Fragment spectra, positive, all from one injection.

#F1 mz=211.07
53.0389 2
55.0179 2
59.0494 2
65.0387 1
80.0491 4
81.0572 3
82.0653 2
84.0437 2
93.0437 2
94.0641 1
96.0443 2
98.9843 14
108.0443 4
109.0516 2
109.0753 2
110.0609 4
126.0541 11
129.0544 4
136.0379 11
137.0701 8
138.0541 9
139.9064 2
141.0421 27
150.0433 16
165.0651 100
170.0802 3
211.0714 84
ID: Unassigned. RT = 8.6 min

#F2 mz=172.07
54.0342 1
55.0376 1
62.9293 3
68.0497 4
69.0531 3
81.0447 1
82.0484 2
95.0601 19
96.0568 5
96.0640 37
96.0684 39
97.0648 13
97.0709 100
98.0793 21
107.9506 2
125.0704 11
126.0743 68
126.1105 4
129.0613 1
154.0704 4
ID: Small ions: 125.0704 C6H9N2O+, 95.0601 C5H7N2+. RT = 8.6 min

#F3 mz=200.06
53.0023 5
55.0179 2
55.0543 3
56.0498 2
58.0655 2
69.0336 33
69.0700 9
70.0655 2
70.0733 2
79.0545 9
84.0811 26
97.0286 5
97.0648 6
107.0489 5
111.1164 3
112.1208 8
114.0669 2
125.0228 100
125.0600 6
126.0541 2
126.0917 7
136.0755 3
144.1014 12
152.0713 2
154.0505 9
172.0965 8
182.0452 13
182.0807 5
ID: Small ions: 126.0917 C7H12NO+, 125.0600 C7H9O2+, 107.0489 C7H7O+, 97.0648 C6H9O+, 84.0811 C5H10N+, 79.0545 C6H7+, 69.0700 C5H9+, 69.0336 C4H5O+. Commonly read as 84.0811 (lysine or pipecolate immonium), though other structures fit. RT = 8.6 min

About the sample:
Source: Homo sapiens
Acquired on: Q Exactive
Smoking: NonSmoker
Extract: chloroform/methanol/water (1:3:1)
Method: pHILIC, Q Exactive, positive mode MS/MS
Material: urine
Clinical group: resistant hypertension patients
Title: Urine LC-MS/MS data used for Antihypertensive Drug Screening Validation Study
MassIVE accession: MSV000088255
